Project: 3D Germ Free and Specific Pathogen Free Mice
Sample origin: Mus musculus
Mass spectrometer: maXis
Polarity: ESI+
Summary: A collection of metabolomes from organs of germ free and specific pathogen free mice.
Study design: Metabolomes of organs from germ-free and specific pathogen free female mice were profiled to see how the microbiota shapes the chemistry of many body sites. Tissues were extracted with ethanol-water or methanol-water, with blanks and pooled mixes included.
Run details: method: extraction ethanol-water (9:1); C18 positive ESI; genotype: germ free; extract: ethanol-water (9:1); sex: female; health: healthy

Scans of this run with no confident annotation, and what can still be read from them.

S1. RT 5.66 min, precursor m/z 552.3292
m/z 125.006 14, 159.075 9, 183.127 10, 184.076 100 [C12H10NO+], 185.128 9, 186.106 10, 222.790 9, 229.073 8, 282.201 8, 341.052 10, 373.169 9, 387.438 8, 400.267 8 [C21H38NO6+], 518.317 8.
Ion formula probably C26H51NO9P+. A better scan would help confirm this. Confidence 0.77.

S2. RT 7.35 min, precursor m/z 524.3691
m/z 70.879 6, 86.104 6, 95.093 5, 104.113 5, 125.009 7, 143.121 5, 173.061 6, 184.077 100 [C12H10NO+], 185.077 8, 227.205 5, 233.026 5, 285.276 13, 313.217 5, 341.302 14.
Ion formula C26H55NO7P+; adduct and structure open. Likely class: Glycerophospholipids. A better scan would help confirm this. Confidence 0.98.

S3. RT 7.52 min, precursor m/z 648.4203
m/z 184.075 100 [C12H10NO+], 239.991 16, 301.143 21, 343.254 14, 347.220 17 [C21H31O4+], 367.208 25, 373.231 28, 425.221 14, 449.261 15, 460.269 15 [C19H43NO9P+], 463.285 18, 488.278 24 [C24H43NO7P+], 505.335 23, 645.525 14.
Ion formula probably C33H63NO9P+. A better scan would help confirm this. Confidence 0.69.

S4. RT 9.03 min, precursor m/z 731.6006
m/z 105.082 9, 111.048 7, 117.064 9, 158.980 7, 161.951 8, 184.076 100 [C12H10NO+], 185.079 19, 197.093 9 [C7H18O4P+], 242.288 7, 261.147 8 [C16H21O3+], 287.164 7 [C18H23O3+], 377.331 8, 378.839 8, 451.302 9.
Ion formula probably C41H84N2O6P+. A better scan would help confirm this. Confidence 0.76.

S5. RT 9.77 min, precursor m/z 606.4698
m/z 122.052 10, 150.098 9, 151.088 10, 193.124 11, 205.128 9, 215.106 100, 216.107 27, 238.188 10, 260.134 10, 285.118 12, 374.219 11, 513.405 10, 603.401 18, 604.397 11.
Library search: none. No formula scored well.

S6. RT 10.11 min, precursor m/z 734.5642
m/z 86.105 7, 87.054 3, 87.887 5, 113.138 3, 116.083 3, 137.098 3, 149.901 3, 184.076 100 [C12H10NO+], 185.080 5, 305.178 3, 372.238 3, 401.733 3, 495.268 4, 672.047 3.
Ion formula probably C40H81NO8P+. Confidence 0.69.

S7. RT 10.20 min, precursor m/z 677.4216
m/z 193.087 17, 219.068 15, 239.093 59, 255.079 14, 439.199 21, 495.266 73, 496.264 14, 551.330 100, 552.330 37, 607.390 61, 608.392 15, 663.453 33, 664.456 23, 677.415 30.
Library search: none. No formula scored well.

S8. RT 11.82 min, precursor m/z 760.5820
m/z 107.987 10, 125.010 10, 157.128 10, 184.075 100 [C12H10NO+], 185.076 11, 396.241 11 [C22H37O4P+•], 400.247 10, 427.003 11, 469.287 11, 496.436 14 [C30H58NO4+], 507.181 14, 697.535 12, 757.545 12, 760.583 13 [C42H83NO8P+ (precursor)].
Probably PC 34:1, C42H82NO8P, as [M+H]+. Confidence 0.75.

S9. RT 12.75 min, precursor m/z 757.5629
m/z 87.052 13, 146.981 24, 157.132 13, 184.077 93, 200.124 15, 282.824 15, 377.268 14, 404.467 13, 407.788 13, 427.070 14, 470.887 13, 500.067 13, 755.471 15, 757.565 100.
Tentatively the lipid SM 40:7;O2 (C45H79N2O6P, [M+H-H2O]+).
